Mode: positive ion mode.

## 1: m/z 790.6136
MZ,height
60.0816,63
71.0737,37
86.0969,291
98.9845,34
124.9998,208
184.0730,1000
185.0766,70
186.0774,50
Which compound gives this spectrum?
Probably PC 36:1, C44H86NO8P, as [M+H]+. The selected precursor is its M+2 isotope peak. Confidence 0.78. The spectrum may be mixed. Eluted at 13.5 min. Collision energy 40.

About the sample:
Sample origin: Mus musculus
Instrument: Thermo Q Exactive Plus Orbitrap
This injection: treatment: transverse aortic constriction; genotype: Fgf21 floxed control (wild type); material: heart; method: positive ion mode, reversed phase C18; time: 3 days post-surgery; chromatography: Reversed phase; ACQUITY UPLC CSH C18 (100 x 2.1mm,1.7um)
Dataset: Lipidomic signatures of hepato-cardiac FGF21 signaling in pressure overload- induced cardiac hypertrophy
